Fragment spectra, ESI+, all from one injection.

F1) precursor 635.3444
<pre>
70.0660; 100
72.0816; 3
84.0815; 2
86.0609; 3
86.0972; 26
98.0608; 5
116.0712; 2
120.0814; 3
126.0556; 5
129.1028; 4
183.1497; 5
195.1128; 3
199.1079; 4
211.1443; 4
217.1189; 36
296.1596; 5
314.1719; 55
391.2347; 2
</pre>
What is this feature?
Best ion formula, uncertain: C30H47N6O9+. (p = 0.89). RT = 288 s.
Peak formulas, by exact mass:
m/z 70.0660 C4H8N+
m/z 86.0972 C5H12N+
m/z 98.0608 C5H8NO+
m/z 126.0556 C6H8NO2+
m/z 183.1497 C10H19N2O+
m/z 217.1189 C9H17N2O4+
m/z 314.1719 C14H24N3O5+

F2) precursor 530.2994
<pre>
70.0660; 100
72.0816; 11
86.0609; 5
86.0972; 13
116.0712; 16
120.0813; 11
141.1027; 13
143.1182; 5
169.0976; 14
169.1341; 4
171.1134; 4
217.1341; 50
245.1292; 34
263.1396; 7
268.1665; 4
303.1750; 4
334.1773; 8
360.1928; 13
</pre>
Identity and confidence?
Likely formula C27H39N5O6 ([M+H]+, ion C27H40N5O6+). Likely class: Polypeptides. (p = 0.89). RT = 276 s.
Ranked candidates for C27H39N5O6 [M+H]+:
CC(NC(=O)C(N)C(C)C)C(=O)N1CCCC1C(=O)NC(Cc1ccccc1)C(=O)N1CCCC1C(=O)O, p=30%
other, p=70%
Peak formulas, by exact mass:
m/z 70.0660 C4H8N+
m/z 72.0816 C4H10N+
m/z 86.0609 C4H8NO+
m/z 86.0972 C5H12N+
m/z 116.0712 C5H10NO2+
m/z 120.0813 C8H10N+
m/z 141.1027 C7H13N2O+
m/z 143.1182 C7H15N2O+
m/z 169.0976 C8H13N2O2+
m/z 169.1341 C9H17N2O+
m/z 171.1134 C8H15N2O2+
m/z 217.1341 C13H17N2O+
m/z 245.1292 C14H17N2O2+
m/z 263.1396 C14H19N2O3+
m/z 268.1665 C13H22N3O3+
m/z 334.1773 C17H24N3O4+
m/z 360.1928 C19H26N3O4+

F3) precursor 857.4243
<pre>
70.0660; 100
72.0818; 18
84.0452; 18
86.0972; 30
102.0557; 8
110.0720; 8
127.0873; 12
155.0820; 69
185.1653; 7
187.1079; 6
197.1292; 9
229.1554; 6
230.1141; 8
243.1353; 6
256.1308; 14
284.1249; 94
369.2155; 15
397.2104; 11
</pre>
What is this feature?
Small ions: 155.0820 C7H11N2O2+, 127.0873 C6H11N2O+, 102.0557 C4H8NO2+, 86.0972 C5H12N+, 84.0452 C4H6NO+, 70.0660 C4H8N+. Often a marker: 86.0972 (leucine or isoleucine immonium), 84.0452 (glutamate or glutamine fragment), 70.0660 (proline immonium); isomers are possible. RT = 287 s

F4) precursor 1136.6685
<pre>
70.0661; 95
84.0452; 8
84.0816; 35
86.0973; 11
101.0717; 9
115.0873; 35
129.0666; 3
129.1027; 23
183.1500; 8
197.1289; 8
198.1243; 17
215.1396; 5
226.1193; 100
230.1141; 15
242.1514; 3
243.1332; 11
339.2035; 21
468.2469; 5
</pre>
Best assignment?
Small ions: 129.1027 C6H13N2O+, 115.0873 C5H11N2O+, 101.0717 C4H9N2O+, 86.0973 C5H12N+, 84.0816 C5H10N+, 84.0452 C4H6NO+, 70.0661 C4H8N+. Often a marker: 84.0816 (lysine or pipecolate immonium), 70.0661 (proline immonium); isomers are possible. RT = 290 s

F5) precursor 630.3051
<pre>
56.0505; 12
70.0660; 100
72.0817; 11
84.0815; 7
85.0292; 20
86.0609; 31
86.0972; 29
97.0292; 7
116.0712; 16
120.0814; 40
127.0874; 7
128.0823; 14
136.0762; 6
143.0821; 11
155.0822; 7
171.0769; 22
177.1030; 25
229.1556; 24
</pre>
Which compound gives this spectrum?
Small ions: 171.0769 C7H11N2O3+, 155.0822 C7H11N2O2+, 143.0821 C6H11N2O2+, 136.0762 C8H10NO+, 128.0823 C5H10N3O+, 127.0874 C6H11N2O+, 120.0814 C8H10N+, 116.0712 C5H10NO2+, 97.0292 C5H5O2+, 86.0972 C5H12N+, 86.0609 C4H8NO+, 85.0292 C4H5O2+, 84.0815 C5H10N+, 72.0817 C4H10N+, 70.0660 C4H8N+. Often a marker: 120.0814 (phenylalanine immonium), 86.0972 (leucine or isoleucine immonium), 70.0660 (proline immonium); isomers are possible. RT = 280 s

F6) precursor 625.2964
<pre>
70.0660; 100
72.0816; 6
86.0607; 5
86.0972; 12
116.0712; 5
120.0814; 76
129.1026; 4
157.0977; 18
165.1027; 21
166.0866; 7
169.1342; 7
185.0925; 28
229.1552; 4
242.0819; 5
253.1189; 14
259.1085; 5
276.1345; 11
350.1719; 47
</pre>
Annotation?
[M+H]+ of C31H40N6O8; a weak lead is NC(=O)CCC(NC(=O)C(N)Cc1ccccc1)C(=O)N1CCCC1C(=O)NC(CO)C(=O)NC(Cc1ccccc1)C(=O)O or something close to it. Likely class: Carboxylic acids and derivatives. (p = 0.61). RT = 292 s.
Ranked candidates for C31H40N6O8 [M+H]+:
NC(=O)CCC(NC(=O)C(N)Cc1ccccc1)C(=O)N1CCCC1C(=O)NC(CO)C(=O)NC(Cc1ccccc1)C(=O)O, p=61%
other, p=39%
Peak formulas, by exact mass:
m/z 70.0660 C4H8N+
m/z 72.0816 C4H10N+
m/z 86.0607 C4H8NO+
m/z 86.0972 C5H12N+
m/z 116.0712 C5H10NO2+
m/z 120.0814 C8H10N+
m/z 129.1026 C6H13N2O+
m/z 157.0977 C7H13N2O2+
m/z 165.1027 C9H13N2O+
m/z 166.0866 C9H12NO2+
m/z 169.1342 C9H17N2O+
m/z 185.0925 C8H13N2O3+
m/z 242.0819 C14H12NO3+
m/z 253.1189 C12H17N2O4+
m/z 259.1085 C14H15N2O3+
m/z 276.1345 C14H18N3O3+
m/z 350.1719 C17H24N3O5+

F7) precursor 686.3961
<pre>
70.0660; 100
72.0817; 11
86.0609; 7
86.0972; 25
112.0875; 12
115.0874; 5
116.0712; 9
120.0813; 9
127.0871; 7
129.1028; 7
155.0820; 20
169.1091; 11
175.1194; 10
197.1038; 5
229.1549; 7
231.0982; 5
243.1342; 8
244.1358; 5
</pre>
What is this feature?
Small ions: 169.1091 C7H13N4O+, 155.0820 C7H11N2O2+, 129.1028 C6H13N2O+, 127.0871 C6H11N2O+, 120.0813 C8H10N+, 116.0712 C5H10NO2+, 115.0874 C5H11N2O+, 112.0875 C5H10N3+, 86.0972 C5H12N+, 86.0609 C4H8NO+, 72.0817 C4H10N+, 70.0660 C4H8N+. Often a marker: 86.0972 (leucine or isoleucine immonium), 70.0660 (proline immonium); isomers are possible. RT = 284 s

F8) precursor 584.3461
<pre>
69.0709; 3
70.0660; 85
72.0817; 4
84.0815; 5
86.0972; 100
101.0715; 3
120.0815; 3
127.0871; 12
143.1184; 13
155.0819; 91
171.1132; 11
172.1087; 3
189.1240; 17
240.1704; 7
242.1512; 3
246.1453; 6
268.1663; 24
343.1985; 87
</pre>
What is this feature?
Small ions: 155.0819 C7H11N2O2+, 143.1184 C7H15N2O+, 127.0871 C6H11N2O+, 86.0972 C5H12N+, 70.0660 C4H8N+. Often a marker: 86.0972 (leucine or isoleucine immonium), 70.0660 (proline immonium); isomers are possible. Formula candidates: C31H46N5O6+ (93% of fragment height). RT = 279 s

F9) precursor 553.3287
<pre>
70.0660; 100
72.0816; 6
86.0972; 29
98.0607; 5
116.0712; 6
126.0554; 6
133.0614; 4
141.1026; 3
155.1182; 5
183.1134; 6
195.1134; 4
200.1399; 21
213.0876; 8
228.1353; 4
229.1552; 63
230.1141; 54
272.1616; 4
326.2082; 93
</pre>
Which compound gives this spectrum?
Small ions: 126.0554 C6H8NO2+, 116.0712 C5H10NO2+, 98.0607 C5H8NO+, 86.0972 C5H12N+, 72.0816 C4H10N+, 70.0660 C4H8N+. Often a marker: 86.0972 (leucine or isoleucine immonium), 70.0660 (proline immonium); isomers are possible. RT = 289 s

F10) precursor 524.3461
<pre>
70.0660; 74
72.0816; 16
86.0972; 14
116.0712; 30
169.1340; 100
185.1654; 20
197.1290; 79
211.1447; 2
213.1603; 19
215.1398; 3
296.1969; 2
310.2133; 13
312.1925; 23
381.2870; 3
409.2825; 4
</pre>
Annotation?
[M+H]+ of C26H45N5O6; a weak lead is CC(C)CC(NC(=O)C(N)C(C)C)C(=O)N1CCCC1C(=O)NC(C(=O)N1CCCC1C(=O)O)C(C)C or something close to it. Likely class: Polypeptides. (p = 0.61). RT = 281 s.
Ranked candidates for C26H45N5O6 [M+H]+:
CC(C)CC(NC(=O)C(N)C(C)C)C(=O)N1CCCC1C(=O)NC(C(=O)N1CCCC1C(=O)O)C(C)C, p=61%
CCC(C)C(NC(=O)C(N)C(C)C)C(=O)N1CCCC1C(=O)NC(C(=O)N1CCCC1C(=O)O)C(C)C (in silico), p=3%
other, p=36%
Peak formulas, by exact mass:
m/z 70.0660 C4H8N+
m/z 72.0816 C4H10N+
m/z 86.0972 C5H12N+
m/z 116.0712 C5H10NO2+
m/z 169.1340 C9H17N2O+
m/z 185.1654 C10H21N2O+
m/z 197.1290 C10H17N2O2+
m/z 213.1603 C11H21N2O2+
m/z 310.2133 C16H28N3O3+
m/z 312.1925 C15H26N3O4+

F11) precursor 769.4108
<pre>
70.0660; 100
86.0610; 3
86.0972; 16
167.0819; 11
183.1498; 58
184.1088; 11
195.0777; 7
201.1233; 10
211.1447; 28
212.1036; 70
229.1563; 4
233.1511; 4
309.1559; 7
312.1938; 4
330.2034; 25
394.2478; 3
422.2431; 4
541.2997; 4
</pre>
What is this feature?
Likely formula C34H56N8O12 ([M+H]+, ion C34H57N8O12+). (p = 0.80). RT = 285 s.
Peak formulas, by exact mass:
m/z 70.0660 C4H8N+
m/z 86.0972 C5H12N+
m/z 167.0819 C8H11N2O2+
m/z 183.1498 C10H19N2O+
m/z 184.1088 C8H14N3O2+
m/z 195.0777 C9H11N2O3+
m/z 201.1233 C9H17N2O3+
m/z 211.1447 C11H19N2O2+
m/z 212.1036 C9H14N3O3+
m/z 330.2034 C15H28N3O5+

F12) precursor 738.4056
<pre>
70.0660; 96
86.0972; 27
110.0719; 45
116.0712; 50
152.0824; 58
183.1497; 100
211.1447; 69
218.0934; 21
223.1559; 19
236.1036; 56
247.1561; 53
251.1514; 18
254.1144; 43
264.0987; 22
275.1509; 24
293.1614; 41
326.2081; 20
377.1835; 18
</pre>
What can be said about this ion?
Likely formula C34H55N7O11 ([M+H]+, ion C34H56N7O11+). (p = 0.76). RT = 291 s.
Ranked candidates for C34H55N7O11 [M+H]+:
CC(C)CC(NC(=O)C1CCCN1C(=O)C(CC(C)C)NC(=O)C(Cc1cnc[nH]1)NCC(=O)C(O)C(O)C(O)CO)C(=O)N1CCCC1C(=O)O (in silico), p=13%
other, p=87%
Peak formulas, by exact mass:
m/z 70.0660 C4H8N+
m/z 86.0972 C5H12N+
m/z 110.0719 C5H8N3+
m/z 116.0712 C5H10NO2+
m/z 152.0824 C7H10N3O+
m/z 183.1497 C10H19N2O+
m/z 211.1447 C11H19N2O2+
m/z 218.0934 C11H12N3O2+
m/z 223.1559 C11H19N4O+
m/z 236.1036 C11H14N3O3+
m/z 247.1561 C13H19N4O+
m/z 251.1514 C12H19N4O2+
m/z 254.1144 C11H16N3O4+
m/z 264.0987 C12H14N3O4+
m/z 326.2081 C16H28N3O4+

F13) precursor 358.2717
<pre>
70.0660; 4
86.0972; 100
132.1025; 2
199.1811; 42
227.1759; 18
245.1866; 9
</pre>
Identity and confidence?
Likely formula C18H35N3O4 ([M+H]+, ion C18H36N3O4+). (p = 0.99). RT = 280 s.
Ranked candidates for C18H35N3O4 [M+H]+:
Leu-leu-leu, CC(C)CC(N)C(=O)NC(CC(C)C)C(=O)NC(CC(C)C)C(=O)O, p=15%
Ile-Ile-Ile, CCC(C)C(N)C(=O)NC(C(=O)NC(C(=O)O)C(C)CC)C(C)CC, p=4%
other, p=81%
Peak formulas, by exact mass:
m/z 86.0972 C5H12N+
m/z 199.1811 C11H23N2O+
m/z 227.1759 C12H23N2O2+
m/z 245.1866 C12H25N2O3+

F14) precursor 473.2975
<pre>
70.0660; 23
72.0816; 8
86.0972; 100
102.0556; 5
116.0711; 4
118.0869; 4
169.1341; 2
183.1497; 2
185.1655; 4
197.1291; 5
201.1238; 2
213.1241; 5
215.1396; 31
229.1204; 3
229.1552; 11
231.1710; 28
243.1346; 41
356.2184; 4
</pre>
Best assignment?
Likely formula C22H40N4O7 ([M+H]+, ion C22H41N4O7+). (p = 0.71). RT = 278 s.
Peak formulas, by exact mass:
m/z 70.0660 C4H8N+
m/z 72.0816 C4H10N+
m/z 86.0972 C5H12N+
m/z 102.0556 C4H8NO2+
m/z 118.0869 C5H12NO2+
m/z 185.1655 C10H21N2O+
m/z 197.1291 C10H17N2O2+
m/z 213.1241 C10H17N2O3+
m/z 215.1396 C10H19N2O3+
m/z 229.1552 C11H21N2O3+
m/z 231.1710 C11H23N2O3+
m/z 243.1346 C11H19N2O4+

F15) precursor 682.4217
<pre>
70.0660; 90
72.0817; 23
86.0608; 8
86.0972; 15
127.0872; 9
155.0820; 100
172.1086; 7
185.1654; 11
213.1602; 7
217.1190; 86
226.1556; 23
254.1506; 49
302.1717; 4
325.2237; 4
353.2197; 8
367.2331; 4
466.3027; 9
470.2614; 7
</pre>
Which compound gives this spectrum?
Small ions: 172.1086 C7H14N3O2+, 155.0820 C7H11N2O2+, 127.0872 C6H11N2O+, 86.0972 C5H12N+, 86.0608 C4H8NO+, 72.0817 C4H10N+, 70.0660 C4H8N+. Often a marker: 86.0972 (leucine or isoleucine immonium), 70.0660 (proline immonium); isomers are possible. RT = 277 s

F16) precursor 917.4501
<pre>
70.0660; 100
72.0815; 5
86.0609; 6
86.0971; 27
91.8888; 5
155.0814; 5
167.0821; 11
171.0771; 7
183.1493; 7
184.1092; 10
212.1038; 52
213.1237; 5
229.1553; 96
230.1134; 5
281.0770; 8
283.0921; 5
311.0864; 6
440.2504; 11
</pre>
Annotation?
Small ions: 171.0771 C7H11N2O3+, 167.0821 C8H11N2O2+, 86.0971 C5H12N+, 86.0609 C4H8NO+, 72.0815 C4H10N+, 70.0660 C4H8N+. Often a marker: 86.0971 (leucine or isoleucine immonium), 70.0660 (proline immonium); isomers are possible. RT = 287 s

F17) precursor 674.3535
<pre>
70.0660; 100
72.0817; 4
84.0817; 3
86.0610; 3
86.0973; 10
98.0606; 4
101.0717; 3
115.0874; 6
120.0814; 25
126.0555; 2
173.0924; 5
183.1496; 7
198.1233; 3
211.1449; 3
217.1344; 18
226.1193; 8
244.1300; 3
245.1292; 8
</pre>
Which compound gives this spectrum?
[M+H]+ of C32H47N7O9; a weak lead is CC(C)C(NC(=O)C(CO)NC(=O)C(CCC(N)=O)NC(=O)C1CCCN1C(=O)C1CCCN1C(=O)C(N)Cc1ccccc1)C(=O)O or something close to it. Likely class: Polypeptides. (p = 0.69). RT = 286 s.
Ranked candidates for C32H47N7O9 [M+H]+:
CC(C)C(NC(=O)C(CO)NC(=O)C(CCC(N)=O)NC(=O)C1CCCN1C(=O)C1CCCN1C(=O)C(N)Cc1ccccc1)C(=O)O, p=69%
other, p=31%
Peak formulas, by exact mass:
m/z 70.0660 C4H8N+
m/z 72.0817 C4H10N+
m/z 86.0973 C5H12N+
m/z 98.0606 C5H8NO+
m/z 115.0874 C5H11N2O+
m/z 120.0814 C8H10N+
m/z 173.0924 C7H13N2O3+
m/z 183.1496 C10H19N2O+
m/z 217.1344 C13H17N2O+
m/z 226.1193 C10H16N3O3+
m/z 245.1292 C14H17N2O2+

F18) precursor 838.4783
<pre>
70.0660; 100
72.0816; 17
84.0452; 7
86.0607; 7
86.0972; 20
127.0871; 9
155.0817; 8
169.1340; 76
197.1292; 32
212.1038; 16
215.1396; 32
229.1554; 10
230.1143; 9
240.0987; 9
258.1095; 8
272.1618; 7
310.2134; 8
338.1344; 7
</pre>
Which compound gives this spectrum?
Small ions: 169.1340 C9H17N2O+, 127.0871 C6H11N2O+, 86.0972 C5H12N+, 86.0607 C4H8NO+, 84.0452 C4H6NO+, 72.0816 C4H10N+, 70.0660 C4H8N+. Often a marker: 86.0972 (leucine or isoleucine immonium), 70.0660 (proline immonium); isomers are possible. RT = 292 s

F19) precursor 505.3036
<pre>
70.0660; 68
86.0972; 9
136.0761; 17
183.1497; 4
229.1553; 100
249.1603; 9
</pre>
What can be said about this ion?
[M+H]+ of C26H40N4O6; a weak lead is CCC(C)C(NC(=O)C1CCCN1C(=O)C(NC(=O)C(N)Cc1ccc(O)cc1)C(C)CC)C(=O)O or something close to it. (p = 0.53). RT = 287 s.
Peak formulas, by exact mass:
m/z 70.0660 C4H8N+
m/z 86.0972 C5H12N+
m/z 136.0761 C8H10NO+
m/z 183.1497 C10H19N2O+
m/z 229.1553 C11H21N2O3+
m/z 249.1603 C14H21N2O2+

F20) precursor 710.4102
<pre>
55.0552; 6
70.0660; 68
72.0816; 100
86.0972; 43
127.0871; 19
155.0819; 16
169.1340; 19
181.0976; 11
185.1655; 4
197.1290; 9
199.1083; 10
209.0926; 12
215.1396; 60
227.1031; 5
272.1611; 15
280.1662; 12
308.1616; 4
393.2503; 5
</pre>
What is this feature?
Likely CC(C)CC(NC(=O)C(NC(=O)C1CCCN1C(=O)C(N)CCC(=O)O)C(C)C)C(=O)NCC(=O)N1CCCC1C(=O)NC(C(=O)O)C(C)C or a close isomer (C33H55N7O10, [M+H]+). (p = 0.74). RT = 289 s.
Ranked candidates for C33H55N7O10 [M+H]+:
CC(C)CC(NC(=O)C(NC(=O)C1CCCN1C(=O)C(N)CCC(=O)O)C(C)C)C(=O)NCC(=O)N1CCCC1C(=O)NC(C(=O)O)C(C)C, p=74%
other, p=26%
Peak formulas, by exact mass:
m/z 55.0552 C4H7+
m/z 70.0660 C4H8N+
m/z 72.0816 C4H10N+
m/z 86.0972 C5H12N+
m/z 127.0871 C6H11N2O+
m/z 155.0819 C7H11N2O2+
m/z 169.1340 C9H17N2O+
m/z 181.0976 C9H13N2O2+
m/z 197.1290 C10H17N2O2+
m/z 199.1083 C9H15N2O3+
m/z 209.0926 C10H13N2O3+
m/z 215.1396 C10H19N2O3+
m/z 227.1031 C10H15N2O4+
m/z 272.1611 C12H22N3O4+
m/z 280.1662 C14H22N3O3+
m/z 308.1616 C15H22N3O4+

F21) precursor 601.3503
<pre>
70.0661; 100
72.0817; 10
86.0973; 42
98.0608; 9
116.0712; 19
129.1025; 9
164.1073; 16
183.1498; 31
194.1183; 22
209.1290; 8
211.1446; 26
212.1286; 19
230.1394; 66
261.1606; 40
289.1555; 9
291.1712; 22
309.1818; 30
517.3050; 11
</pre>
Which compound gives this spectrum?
Small ions: 129.1025 C6H13N2O+, 116.0712 C5H10NO2+, 98.0608 C5H8NO+, 86.0973 C5H12N+, 72.0817 C4H10N+, 70.0661 C4H8N+. Often a marker: 86.0973 (leucine or isoleucine immonium), 70.0661 (proline immonium); isomers are possible. Formula candidates: C33H49N2O8+ (100% of fragment height). RT = 282 s

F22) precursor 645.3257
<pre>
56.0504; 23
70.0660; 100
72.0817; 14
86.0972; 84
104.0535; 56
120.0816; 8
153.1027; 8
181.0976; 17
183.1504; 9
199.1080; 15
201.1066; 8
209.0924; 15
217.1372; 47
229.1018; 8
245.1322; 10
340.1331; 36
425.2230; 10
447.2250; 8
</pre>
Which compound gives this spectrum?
Best ion formula, uncertain: C28H49N6O9S+. (p = 0.59). RT = 285 s.
Ranked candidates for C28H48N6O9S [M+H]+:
CCC(C)C(NC(=O)C(CCSC)NC(=O)C1CCCN1C(=O)C(N)CCC(=O)O)C(=O)NCC(=O)NC(C(=O)O)C(C)C, p=19%
other, p=81%
Peak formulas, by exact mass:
m/z 56.0504 C3H6N+
m/z 70.0660 C4H8N+
m/z 72.0817 C4H10N+
m/z 86.0972 C5H12N+
m/z 104.0535 C4H10NS+
m/z 120.0816 C8H10N+
m/z 153.1027 C8H13N2O+
m/z 181.0976 C9H13N2O2+
m/z 183.1504 C10H19N2O+
m/z 199.1080 C9H15N2O3+
m/z 201.1066 C9H17N2OS+
m/z 209.0924 C10H13N2O3+
m/z 217.1372 C10H21N2OS+
m/z 245.1322 C11H21N2O2S+

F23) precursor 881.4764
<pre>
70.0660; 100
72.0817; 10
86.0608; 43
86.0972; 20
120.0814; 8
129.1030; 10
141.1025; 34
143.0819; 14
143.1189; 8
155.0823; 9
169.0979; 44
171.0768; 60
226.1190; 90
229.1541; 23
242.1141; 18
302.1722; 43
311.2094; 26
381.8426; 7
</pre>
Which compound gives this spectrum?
Small ions: 171.0768 C7H11N2O3+, 169.0979 C8H13N2O2+, 155.0823 C7H11N2O2+, 143.1189 C7H15N2O+, 143.0819 C6H11N2O2+, 129.1030 C6H13N2O+, 120.0814 C8H10N+, 86.0972 C5H12N+, 86.0608 C4H8NO+, 72.0817 C4H10N+, 70.0660 C4H8N+. Often a marker: 86.0972 (leucine or isoleucine immonium), 70.0660 (proline immonium); isomers are possible. RT = 287 s

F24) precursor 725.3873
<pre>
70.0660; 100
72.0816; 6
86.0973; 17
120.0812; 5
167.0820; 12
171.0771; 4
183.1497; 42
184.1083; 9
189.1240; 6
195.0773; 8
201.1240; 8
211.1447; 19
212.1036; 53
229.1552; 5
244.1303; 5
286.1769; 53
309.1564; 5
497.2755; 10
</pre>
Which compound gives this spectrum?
Best ion formula, uncertain: C32H53N8O11+. (p = 0.79). RT = 288 s.
Peak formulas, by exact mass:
m/z 70.0660 C4H8N+
m/z 72.0816 C4H10N+
m/z 86.0973 C5H12N+
m/z 120.0812 C8H10N+
m/z 167.0820 C8H11N2O2+
m/z 171.0771 C7H11N2O3+
m/z 183.1497 C10H19N2O+
m/z 184.1083 C8H14N3O2+
m/z 189.1240 C8H17N2O3+
m/z 195.0773 C9H11N2O3+
m/z 201.1240 C9H17N2O3+
m/z 211.1447 C11H19N2O2+
m/z 212.1036 C9H14N3O3+
m/z 229.1552 C11H21N2O3+
m/z 244.1303 C10H18N3O4+
m/z 286.1769 C13H24N3O4+

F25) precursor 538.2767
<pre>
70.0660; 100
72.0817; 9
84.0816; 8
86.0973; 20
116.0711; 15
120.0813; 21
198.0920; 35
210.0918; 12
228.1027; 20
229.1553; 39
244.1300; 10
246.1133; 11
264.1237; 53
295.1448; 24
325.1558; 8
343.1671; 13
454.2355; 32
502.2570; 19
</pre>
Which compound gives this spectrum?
Best ion formula, uncertain: C26H40N3O9+. (p = 0.58). RT = 290 s.
Ranked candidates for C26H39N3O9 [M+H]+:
CC(C)CC(NC(=O)C1CCCN1C(=O)C(Cc1ccccc1)NCC(=O)C(O)C(O)C(O)CO)C(=O)O (in silico), p=6%
CCC(C)C(NC(=O)C1CCCN1C(=O)C(Cc1ccccc1)NCC(=O)C(O)C(O)C(O)CO)C(=O)O (in silico), p=5%
other, p=89%
Peak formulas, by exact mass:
m/z 70.0660 C4H8N+
m/z 72.0817 C4H10N+
m/z 84.0816 C5H10N+
m/z 86.0973 C5H12N+
m/z 116.0711 C5H10NO2+
m/z 120.0813 C8H10N+
m/z 198.0920 C13H12NO+
m/z 210.0918 C14H12NO+
m/z 228.1027 C14H14NO2+
m/z 229.1553 C11H21N2O3+
m/z 244.1300 C10H18N3O4+
m/z 246.1133 C14H16NO3+
m/z 264.1237 C14H18NO4+
m/z 295.1448 C18H19N2O2+
m/z 343.1671 C19H23N2O4+
m/z 454.2355 C25H32N3O5+
m/z 502.2570 C26H36N3O7+

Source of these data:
Organism: Bacteroides thetaiotaomicron
MS platform: Q Exactive
Study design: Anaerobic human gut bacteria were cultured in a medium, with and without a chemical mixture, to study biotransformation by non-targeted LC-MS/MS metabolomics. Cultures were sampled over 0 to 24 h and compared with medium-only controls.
Extract: methanol-water 1:1
Time: 6 h
Method: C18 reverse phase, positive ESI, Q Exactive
Treatment: no chemical mixture (control)
Strain: VPI-5482
Data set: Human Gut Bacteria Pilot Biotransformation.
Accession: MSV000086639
